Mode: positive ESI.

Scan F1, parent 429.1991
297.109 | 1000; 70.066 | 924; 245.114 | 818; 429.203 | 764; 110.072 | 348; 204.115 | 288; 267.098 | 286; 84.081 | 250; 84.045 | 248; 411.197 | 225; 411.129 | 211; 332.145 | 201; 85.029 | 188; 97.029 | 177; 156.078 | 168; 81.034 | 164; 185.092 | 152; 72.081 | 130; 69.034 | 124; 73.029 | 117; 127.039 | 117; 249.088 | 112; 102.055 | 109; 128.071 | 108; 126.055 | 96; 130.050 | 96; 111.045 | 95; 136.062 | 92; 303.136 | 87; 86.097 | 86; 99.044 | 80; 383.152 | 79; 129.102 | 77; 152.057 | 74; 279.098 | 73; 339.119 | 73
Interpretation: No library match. No formula scored well. Fragments with one fitting formula: 156.078 C6H10N3O2+, 136.062 C5H6N5+, 130.050 C5H8NO3+, 128.071 C6H10NO2+, 127.039 C6H7O3+, 126.055 C6H8NO2+, 111.045 C6H7O2+, 110.072 C5H8N3+, 102.055 C4H8NO2+, 99.044 C5H7O2+, 97.029 C5H5O2+, 85.029 C4H5O2+, 84.081 C5H10N+, 84.045 C4H6NO+, 81.034 C5H5O+, 73.029 C3H5O2+, 72.081 C4H10N+, 70.066 C4H8N+, 69.034 C4H5O+. Possible markers: 110.072 (histidine immonium), 84.081 (lysine or pipecolate immonium), 84.045 (glutamate or glutamine fragment). Elutes at 297 s.

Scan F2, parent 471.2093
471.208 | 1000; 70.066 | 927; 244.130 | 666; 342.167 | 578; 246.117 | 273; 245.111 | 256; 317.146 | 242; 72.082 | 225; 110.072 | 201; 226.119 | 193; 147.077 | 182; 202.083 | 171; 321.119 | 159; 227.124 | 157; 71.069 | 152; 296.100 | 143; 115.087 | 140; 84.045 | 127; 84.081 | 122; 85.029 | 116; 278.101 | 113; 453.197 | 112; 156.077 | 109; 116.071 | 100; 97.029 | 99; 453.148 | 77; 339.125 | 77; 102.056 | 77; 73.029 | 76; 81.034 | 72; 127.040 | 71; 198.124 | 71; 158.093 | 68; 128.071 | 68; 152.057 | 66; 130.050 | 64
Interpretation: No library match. Ranked ion formulas (unconfirmed): C21H27N8O5+ (score 0.15, explains 87%). Fragments with one fitting formula: 158.093 C6H12N3O2+, 156.077 C6H10N3O2+, 130.050 C5H8NO3+, 128.071 C6H10NO2+, 127.040 C6H7O3+, 116.071 C5H10NO2+, 115.087 C5H11N2O+, 110.072 C5H8N3+, 102.056 C4H8NO2+, 97.029 C5H5O2+, 85.029 C4H5O2+, 84.081 C5H10N+, 84.045 C4H6NO+, 81.034 C5H5O+, 73.029 C3H5O2+, 72.082 C4H10N+, 70.066 C4H8N+. Possible markers: 110.072 (histidine immonium), 70.066 (proline immonium). Elutes at 296 s.

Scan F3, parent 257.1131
257.115 | 1000 = C11H17N2O5+ precursor; 179.082 | 341 = C9H11N2O2+ (loss of C2H6O3); 212.129 | 284; 239.103 | 208 = C11H15N2O4+ (loss of H2O); 143.058 | 144; 97.029 | 142 = C5H5O2+ (loss of C6H12N2O3); 221.093 | 115 = C11H13N2O3+ (loss of 2 H2O); 210.113 | 101; 161.071 | 79 = C9H9N2O+ (loss of C2H8O4); 197.092 | 68 = C9H13N2O3+ (loss of C2H4O2); 164.107 | 65 = C10H14NO+ (loss of CH3NO4); 86.097 | 65 = C5H12N+ (loss of C6H5NO5); 203.082 | 48 = C11H11N2O2+ (loss of 3 H2O); 112.040 | 46 = C5H6NO2+ (loss of C6H11NO3); 140.107 | 46 = C8H14NO+ (loss of C3H3NO4); 84.082 | 41 = C5H10N+ (loss of C6H7NO5); 211.145 | 37; 168.102 | 36 = C9H14NO2+ (loss of C2H3NO3); 81.034 | 34 = C5H5O+ (loss of C6H12N2O4); 70.066 | 34 = C4H8N+ (loss of C7H9NO5); 209.092 | 34 = C10H13N2O3+ (loss of CH4O2); 177.066 | 33 = C9H9N2O2+ (loss of C2H8O3); 193.097 | 32 = C10H13N2O2+ (loss of CH2O2 + H2O); 191.082 | 26 = C10H11N2O2+ (loss of CH6O3); 194.118 | 26; 185.072 | 24 = C11H9N2O+ (loss of H8O4); 133.077 | 23 = C8H9N2+ (loss of C3H8O5); 175.087 | 23 = C10H11N2O+ (loss of CH6O4); 61.029 | 22 = C2H5O2+ (loss of C9H12N2O3); 110.072 | 20; 156.065 | 20; 157.077 | 20 = C10H9N2+ (loss of CH8O5); 114.092 | 20 = C6H12NO+ (loss of C5H5NO4); 167.118 | 19 = C9H15N2O+ (loss of C2H2O4); 167.082 | 19 = C8H11N2O2+ (loss of C3H6O3); 112.076 | 18 = C6H10NO+ (loss of C5H7NO4)
Interpretation: Best ion formula, uncertain: C11H17N2O5+. (p = 0.72). Elutes at 296 s.

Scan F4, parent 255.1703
237.124 | 1000; 255.169 | 579 = C13H23N2O3+ precursor; 177.102 | 578 = C10H13N2O+ (loss of C3H10O2); 195.113 | 385 = C10H15N2O2+ (loss of C3H8O); 97.029 | 162 = C5H5O2+ (loss of C8H18N2O); 70.066 | 134 = C4H8N+ (loss of C9H15NO3); 135.092 | 115 = C8H11N2+ (loss of C5H12O3); 199.108 | 98 = C9H15N2O3+ (loss of C4H8); 112.040 | 96 = C5H6NO2+ (loss of C8H17NO); 213.124 | 76 = C10H17N2O3+ (loss of C3H6); 156.077 | 76; 159.092 | 64 = C10H11N2+ (loss of C3H12O3); 85.029 | 59 = C4H5O2+ (loss of C9H18N2O); 81.034 | 56 = C5H5O+ (loss of C8H18N2O2); 121.076 | 54 = C7H9N2+ (loss of C6H14O3); 238.071 | 54; 110.072 | 48; 238.127 | 46; 209.097 | 45; 237.092 | 42; 165.139 | 39; 69.034 | 39; 84.081 | 39; 151.087 | 38; 149.107 | 38; 219.114 | 34; 130.051 | 31; 181.098 | 30; 142.050 | 28; 238.107 | 28; 109.029 | 26; 126.055 | 26; 98.061 | 26; 165.103 | 25; 127.040 | 25; 210.075 | 24
Interpretation: Best ion formula, uncertain: C13H23N2O3+. The call may need more than this one scan. (p = 0.80). Elutes at 296 s.

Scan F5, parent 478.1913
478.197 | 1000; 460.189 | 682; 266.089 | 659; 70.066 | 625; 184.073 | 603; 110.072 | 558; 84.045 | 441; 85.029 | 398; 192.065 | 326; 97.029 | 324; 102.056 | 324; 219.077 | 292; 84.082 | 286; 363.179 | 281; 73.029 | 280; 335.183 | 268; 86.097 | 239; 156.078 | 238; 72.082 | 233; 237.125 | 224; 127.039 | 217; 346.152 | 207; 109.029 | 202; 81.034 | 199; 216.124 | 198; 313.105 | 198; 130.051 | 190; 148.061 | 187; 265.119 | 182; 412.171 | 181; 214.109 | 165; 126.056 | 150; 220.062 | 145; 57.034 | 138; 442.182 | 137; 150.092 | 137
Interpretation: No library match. No formula scored well. Fragments with one fitting formula: 156.078 C6H10N3O2+, 150.092 C9H12NO+, 148.061 C5H10NO4+, 130.051 C5H8NO3+, 127.039 C6H7O3+, 126.056 C6H8NO2+, 110.072 C5H8N3+, 109.029 C6H5O2+, 102.056 C4H8NO2+, 97.029 C5H5O2+, 86.097 C5H12N+, 85.029 C4H5O2+, 84.082 C5H10N+, 84.045 C4H6NO+, 72.082 C4H10N+, 70.066 C4H8N+. Possible markers: 110.072 (histidine immonium), 84.082 (lysine or pipecolate immonium), 84.045 (glutamate or glutamine fragment). Elutes at 295 s.

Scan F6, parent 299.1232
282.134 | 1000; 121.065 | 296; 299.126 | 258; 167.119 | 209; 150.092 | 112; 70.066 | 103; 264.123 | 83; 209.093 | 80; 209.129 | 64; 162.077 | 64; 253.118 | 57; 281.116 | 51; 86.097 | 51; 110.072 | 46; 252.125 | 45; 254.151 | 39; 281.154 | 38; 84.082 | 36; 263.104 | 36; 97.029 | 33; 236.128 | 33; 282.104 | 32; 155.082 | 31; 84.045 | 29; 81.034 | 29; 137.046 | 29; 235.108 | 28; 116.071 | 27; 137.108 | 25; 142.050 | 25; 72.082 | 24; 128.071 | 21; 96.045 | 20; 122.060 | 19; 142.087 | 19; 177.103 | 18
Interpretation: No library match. No formula scored well. Fragments with one fitting formula: 167.119 C9H15N2O+, 162.077 C6H12NO4+, 150.092 C9H12NO+, 121.065 C8H9O+, 86.097 C5H12N+, 70.066 C4H8N+. Elutes at 295 s.

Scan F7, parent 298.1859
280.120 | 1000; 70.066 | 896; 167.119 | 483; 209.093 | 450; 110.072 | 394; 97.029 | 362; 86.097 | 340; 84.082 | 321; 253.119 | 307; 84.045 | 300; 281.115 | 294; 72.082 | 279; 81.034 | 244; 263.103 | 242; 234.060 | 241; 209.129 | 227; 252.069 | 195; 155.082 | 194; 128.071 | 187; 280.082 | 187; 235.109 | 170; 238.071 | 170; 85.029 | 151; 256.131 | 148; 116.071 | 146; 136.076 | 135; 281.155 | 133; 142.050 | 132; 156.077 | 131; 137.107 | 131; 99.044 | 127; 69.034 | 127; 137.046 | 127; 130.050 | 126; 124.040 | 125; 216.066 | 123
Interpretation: Best ion formula, uncertain: C12H28NO7+. The call may need more than this one scan. Elutes at 295 s.

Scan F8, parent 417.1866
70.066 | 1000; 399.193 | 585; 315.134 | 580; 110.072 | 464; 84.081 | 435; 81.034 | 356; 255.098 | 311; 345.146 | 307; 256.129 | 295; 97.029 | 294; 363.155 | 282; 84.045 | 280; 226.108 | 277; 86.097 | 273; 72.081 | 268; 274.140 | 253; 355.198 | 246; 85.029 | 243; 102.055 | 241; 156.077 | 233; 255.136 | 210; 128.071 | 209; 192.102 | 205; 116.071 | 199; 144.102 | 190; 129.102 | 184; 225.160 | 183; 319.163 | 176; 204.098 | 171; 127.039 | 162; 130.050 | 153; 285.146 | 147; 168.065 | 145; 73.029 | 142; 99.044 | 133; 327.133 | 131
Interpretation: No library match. No formula scored well. Neutral losses: C5H8O4 to 285.146, C6H10O5 to 255.136. Fragments with one fitting formula: 156.077 C6H10N3O2+, 144.102 C7H14NO2+, 130.050 C5H8NO3+, 127.039 C6H7O3+, 116.071 C5H10NO2+, 110.072 C5H8N3+, 102.055 C4H8NO2+, 99.044 C5H7O2+, 97.029 C5H5O2+, 86.097 C5H12N+, 85.029 C4H5O2+, 84.081 C5H10N+, 84.045 C4H6NO+, 81.034 C5H5O+, 72.081 C4H10N+. Possible markers: 110.072 (histidine immonium), 86.097 (leucine or isoleucine immonium), 84.081 (lysine or pipecolate immonium). Elutes at 295 s.

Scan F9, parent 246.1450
86.097 | 1000 = C5H12N+ (loss of C5H8N2O4); 200.128 | 734; 72.082 | 686 = C4H10N+ (loss of C6H10N2O4); 200.094 | 441; 228.123 | 373; 228.087 | 280; 201.123 | 241 = C9H17N2O3+ (loss of CH3NO); 174.103 | 205 = C10H12N3+ (loss of H8O4); 182.082 | 196 = C9H12NO3+ (loss of CH8N2O); 102.056 | 192 = C4H8NO2+ (loss of C6H12N2O2); 182.118 | 143; 131.058 | 142; 184.061 | 96; 148.061 | 90 = C5H10NO4+ (loss of C5H10N2); 202.098 | 86; 218.139 | 84; 83.050 | 84 = C5H7O+ (loss of C5H13N3O3); 69.034 | 82 = C4H5O+ (loss of C6H15N3O3); 147.077 | 79 = C5H11N2O3+ (loss of C5H9NO); 81.034 | 74 = C5H5O+ (loss of C5H15N3O3); 97.029 | 74 = C5H5O2+ (loss of C5H15N3O2); 99.045 | 70 = C5H7O2+ (loss of C5H13N3O2); 154.087 | 66 = C8H12NO2+ (loss of C2H8N2O2); 156.066 | 64 = C7H10NO3+ (loss of C3H10N2O); 138.055 | 59 = C7H8NO2+ (loss of C3H12N2O2); 144.102 | 59 = C7H14NO2+ (loss of C3H6N2O2); 130.050 | 55 = C5H8NO3+ (loss of C5H12N2O); 126.055 | 54 = C6H8NO2+ (loss of C4H12N2O2); 115.040 | 54 = C5H7O3+ (loss of C5H13N3O); 56.050 | 53 = C3H6N+ (loss of C7H14N2O4); 98.097 | 53 = C6H12N+ (loss of C4H8N2O4); 70.066 | 53 = C4H8N+ (loss of C6H12N2O4); 157.098 | 53 = C7H13N2O2+ (loss of C3H7NO2); 133.061 | 51 = C4H9N2O3+ (loss of C6H11NO); 202.071 | 45; 55.055 | 43 = C4H7+ (loss of C6H13N3O4)
Interpretation: Ion C10H20N3O4+, likely [M+H]+ of C10H19N3O4; structure open. A better scan would help confirm this. (p = 0.83). Elutes at 296 s.
Possible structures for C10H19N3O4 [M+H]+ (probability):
- Val-Gly-Ala, CC(NC(=O)CNC(=O)C(N)C(C)C)C(=O)O: 0.17
- none of these: 0.83

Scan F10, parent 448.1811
184.097 | 1000 = C9H14NO3+; 316.141 | 763 = C14H22NO7+ (loss of C5H8O4); 70.066 | 336 = C4H8N+; 178.087 | 288 = C10H12NO2+; 110.071 | 267; 430.187 | 243; 72.082 | 240 = C4H10N+; 73.029 | 224 = C3H5O2+; 97.029 | 179 = C5H5O2+; 364.188 | 176; 283.095 | 173; 84.082 | 169 = C5H10N+; 180.066 | 168 = C9H10NO3+; 266.140 | 168 = C14H20NO4+ (loss of C5H10O7); 248.130 | 162 = C14H18NO3+; 85.029 | 160 = C4H5O2+; 112.076 | 160 = C6H10NO+; 84.045 | 157 = C4H6NO+; 81.034 | 139 = C5H5O+; 412.169 | 135; 127.039 | 129 = C6H7O3+; 137.060 | 129 = C8H9O2+; 69.034 | 120 = C4H5O+; 102.055 | 116 = C4H8NO2+; 140.071 | 112 = C7H10NO2+; 394.195 | 111; 109.052 | 111 = C6H7NO+•; 130.050 | 109 = C5H8NO3+; 286.129 | 108 = C13H20NO6+ (loss of C6H10O5); 57.034 | 107 = C3H5O+; 148.061 | 103 = C5H10NO4+; 286.092 | 96; 337.105 | 87; 126.055 | 86 = C6H8NO2+; 298.176 | 84; 111.045 | 82 = C6H7O2+
Interpretation: Best ion formula, uncertain: C19H30NO11+. A better scan would help confirm this. (p = 0.79). Elutes at 295 s.

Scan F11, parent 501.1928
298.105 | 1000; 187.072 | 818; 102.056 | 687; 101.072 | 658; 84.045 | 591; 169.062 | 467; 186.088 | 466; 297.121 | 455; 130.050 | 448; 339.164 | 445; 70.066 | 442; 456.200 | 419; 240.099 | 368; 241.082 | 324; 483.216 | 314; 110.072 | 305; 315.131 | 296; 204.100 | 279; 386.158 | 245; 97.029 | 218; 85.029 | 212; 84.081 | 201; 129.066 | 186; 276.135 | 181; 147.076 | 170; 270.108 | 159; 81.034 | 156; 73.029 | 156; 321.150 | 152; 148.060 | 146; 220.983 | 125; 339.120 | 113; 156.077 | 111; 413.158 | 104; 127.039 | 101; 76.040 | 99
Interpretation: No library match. No formula scored well. Fragments with one fitting formula: 169.062 C7H9N2O3+, 156.077 C6H10N3O2+, 130.050 C5H8NO3+, 129.066 C5H9N2O2+, 127.039 C6H7O3+, 110.072 C5H8N3+, 102.056 C4H8NO2+, 101.072 C4H9N2O+, 97.029 C5H5O2+, 85.029 C4H5O2+, 84.081 C5H10N+, 84.045 C4H6NO+, 81.034 C5H5O+, 76.040 C2H6NO2+, 73.029 C3H5O2+, 70.066 C4H8N+. Possible markers: 110.072 (histidine immonium), 84.081 (lysine or pipecolate immonium), 84.045 (glutamate or glutamine fragment). Elutes at 295 s.

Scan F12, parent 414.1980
216.066 | 1000 = C12H10NO3+ (loss of C5H18N4O4); 140.035 | 340 = C6H6NO3+; 188.071 | 317 = C11H10NO2+; 70.066 | 235 = C4H8N+; 414.203 | 183 = C17H28N5O7+ precursor; 260.125 | 155 = C10H18N3O5+ (loss of C7H10N2O2); 234.077 | 144 = C12H12NO4+ (loss of C5H16N4O3); 124.040 | 132 = C6H6NO2+; 155.082 | 88 = C7H11N2O2+; 252.086 | 87; 95.050 | 71 = C6H7O+; 317.147 | 68 = C12H21N4O6+ (loss of C5H7NO); 110.072 | 64 = C5H8N3+; 85.029 | 62 = C4H5O2+; 142.050 | 54 = C6H8NO3+; 122.024 | 53 = C6H4NO2+; 84.082 | 52 = C5H10N+; 220.061 | 50 = C11H10NO4+ (loss of C6H18N4O3); 97.029 | 49 = C5H5O2+; 361.101 | 48; 84.045 | 46 = C4H6NO+; 185.093 | 45 = C8H13N2O3+; 242.114 | 44 = C10H16N3O4+ (loss of C7H12N2O3); 102.055 | 43 = C4H8NO2+; 396.136 | 43; 396.195 | 40; 213.123 | 36; 73.029 | 36; 127.039 | 33; 195.113 | 33; 299.135 | 32; 378.121 | 30; 142.087 | 30; 150.055 | 29; 269.161 | 29; 81.034 | 28
Interpretation: Best ion formula, uncertain: C17H28N5O7+. The call may need more than this one scan. (p = 0.67). Elutes at 297 s.

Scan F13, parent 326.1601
136.040 | 1000 = C7H6NO2+ (loss of C9H18O4); 280.119 | 657 = C14H18NO5+ (loss of C2H6O); 308.114 | 627; 70.066 | 351 = C4H8N+; 308.150 | 350 = C16H22NO5+ (loss of H2O); 165.055 | 258 = C9H9O3+ (loss of C7H15NO3); 136.076 | 237 = C8H10NO+ (loss of C8H14O5); 97.029 | 183 = C5H5O2+; 182.081 | 168 = C9H12NO3+ (loss of C7H12O3); 110.071 | 164; 250.108 | 154 = C13H16NO4+ (loss of C3H8O2); 85.029 | 150 = C4H5O2+; 96.045 | 148 = C5H6NO+; 148.076 | 140 = C9H10NO+ (loss of C7H14O5); 165.112 | 137 = C7H17O4+ (loss of C9H7NO2); 127.039 | 123 = C6H7O3+ (loss of C10H17NO3); 156.078 | 118; 144.066 | 112 = C6H10NO3+ (loss of C10H14O3); 194.082 | 107 = C10H12NO3+ (loss of C6H12O3); 189.059 | 102; 164.107 | 101 = C10H14NO+ (loss of C6H10O5); 86.097 | 101 = C5H12N+; 309.148 | 97; 69.034 | 95 = C4H5O+; 81.034 | 94 = C5H5O+; 84.082 | 94 = C5H10N+; 309.111 | 93; 236.129 | 90 = C13H18NO3+ (loss of C3H6O3); 262.106 | 81; 84.045 | 77 = C4H6NO+; 260.092 | 77 = C14H14NO4+ (loss of C2H10O2); 211.108 | 71; 116.071 | 68 = C5H10NO2+; 149.060 | 65 = C9H9O2+ (loss of C7H15NO4); 123.044 | 61 = C7H7O2+; 161.069 | 61
Interpretation: Best ion formula, uncertain: C16H24NO6+. The call may need more than this one scan. (p = 0.71). Elutes at 294 s.

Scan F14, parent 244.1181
112.051 | 1000; 130.050 | 670 = C5H8NO3+ (loss of C6H10O2); 70.066 | 426 = C4H8N+ (loss of C7H10O5); 97.029 | 408 = C5H5O2+ (loss of C6H13NO3); 244.117 | 356 = C11H18NO5+ precursor; 226.071 | 346; 180.066 | 291 = C9H10NO3+ (loss of C2H8O2); 143.058 | 201; 84.045 | 181 = C4H6NO+ (loss of C7H12O4); 198.131 | 166; 198.113 | 164 = C10H16NO3+ (loss of CH2O2); 86.097 | 125 = C5H12N+ (loss of C6H6O5); 84.082 | 103 = C5H10N+ (loss of C6H8O5); 198.077 | 103 = C9H12NO4+ (loss of C2H6O); 178.098 | 93; 156.066 | 92 = C7H10NO3+ (loss of C4H8O2); 72.082 | 91 = C4H10N+ (loss of C7H8O5); 142.050 | 87 = C6H8NO3+ (loss of C5H10O2); 128.071 | 85 = C6H10NO2+ (loss of C5H8O3); 152.071 | 70 = C8H10NO2+ (loss of C3H8O3); 141.111 | 69; 208.061 | 65; 226.106 | 64; 162.055 | 59 = C9H8NO2+ (loss of C2H10O3); 120.081 | 57 = C8H10N+ (loss of C3H8O5); 216.087 | 53 = C9H14NO5+ (loss of C2H4); 170.082 | 51 = C8H12NO3+ (loss of C3H6O2); 226.119 | 50; 166.087 | 49 = C9H12NO2+ (loss of C2H6O3); 114.056 | 47; 147.077 | 45; 124.076 | 45 = C7H10NO+ (loss of C4H8O4); 140.108 | 42 = C8H14NO+ (loss of C3H4O4); 81.034 | 42 = C5H5O+ (loss of C6H13NO4); 134.061 | 42 = C8H8NO+ (loss of C3H10O4); 87.045 | 42 = C4H7O2+ (loss of C7H11NO3)
Interpretation: Ion C11H18NO5+, likely [M+H]+ of C11H17NO5; structure open. Likely class: Carboxylic acids and derivatives. (p = 0.95). Elutes at 297 s.

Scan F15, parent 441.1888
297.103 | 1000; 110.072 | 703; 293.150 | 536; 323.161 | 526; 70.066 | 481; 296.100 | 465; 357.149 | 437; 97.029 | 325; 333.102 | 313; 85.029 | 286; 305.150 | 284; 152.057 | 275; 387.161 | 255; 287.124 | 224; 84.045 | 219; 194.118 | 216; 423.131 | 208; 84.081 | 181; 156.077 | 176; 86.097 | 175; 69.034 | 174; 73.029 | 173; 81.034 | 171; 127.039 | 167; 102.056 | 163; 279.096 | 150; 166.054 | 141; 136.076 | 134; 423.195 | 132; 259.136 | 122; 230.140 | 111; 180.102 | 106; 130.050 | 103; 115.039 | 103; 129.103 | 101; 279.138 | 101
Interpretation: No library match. No formula scored well. Neutral losses: C6H10O5 to 279.138. Fragments with one fitting formula: 156.077 C6H10N3O2+, 136.076 C8H10NO+, 130.050 C5H8NO3+, 129.103 C6H13N2O+, 127.039 C6H7O3+, 115.039 C5H7O3+, 110.072 C5H8N3+, 102.056 C4H8NO2+, 97.029 C5H5O2+, 86.097 C5H12N+, 85.029 C4H5O2+, 84.081 C5H10N+, 84.045 C4H6NO+, 81.034 C5H5O+, 73.029 C3H5O2+, 70.066 C4H8N+, 69.034 C4H5O+. Possible markers: 110.072 (histidine immonium), 86.097 (leucine or isoleucine immonium), 84.081 (lysine or pipecolate immonium). Elutes at 294 s.

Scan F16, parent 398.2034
398.205 | 1000 = C17H28N5O6+ precursor; 380.194 | 933 = C17H26N5O5+ (loss of H2O); 195.113 | 599 = C10H15N2O2+; 303.120 | 313; 70.066 | 275 = C4H8N+; 81.034 | 227 = C5H5O+; 110.072 | 203 = C5H8N3+; 287.088 | 191 = C9H13N5O6+•; 251.139 | 175; 84.045 | 164 = C4H6NO+; 380.140 | 163; 96.045 | 156 = C5H6NO+; 156.077 | 153 = C6H10N3O2+; 266.088 | 131; 188.104 | 104 = C7H14N3O3+; 194.129 | 99 = C10H16N3O+; 381.175 | 94; 98.061 | 92 = C5H8NO+; 97.029 | 86 = C5H5O2+; 144.066 | 86 = C6H10NO3+; 85.029 | 78 = C4H5O2+; 218.082 | 76 = C12H12NO3+ (loss of C5H16N4O3); 239.102 | 75; 290.161 | 75 = C13H24NO6+ (loss of C4H4N4); 350.174 | 75; 169.097 | 73 = C8H13N2O2+; 306.159 | 72; 381.133 | 71; 84.082 | 71 = C5H10N+; 72.082 | 71 = C4H10N+; 111.045 | 68 = C6H7O2+; 169.062 | 65 = C7H9N2O3+; 251.067 | 63 = C11H11N2O5+ (loss of C6H17N3O); 269.077 | 62 = C11H13N2O6+ (loss of C6H15N3); 320.172 | 62 = C15H22N5O3+ (loss of C2H6O3); 283.139 | 60
Interpretation: Ion C17H28N5O6+, likely [M+H]+ of C17H27N5O6; structure open. A better scan would help confirm this. (p = 0.70). Elutes at 296 s.

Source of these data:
Source given for the study: cereal vinegar sediment (food)
Acquired on: Q Exactive HF-X
Study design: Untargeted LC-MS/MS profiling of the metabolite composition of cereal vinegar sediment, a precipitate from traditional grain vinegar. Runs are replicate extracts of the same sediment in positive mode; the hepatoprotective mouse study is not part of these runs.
Sample: material: cereal vinegar sediment; extract: 80% methanol; method: positive mode, HSS T3, Q Exactive HF-X
Project: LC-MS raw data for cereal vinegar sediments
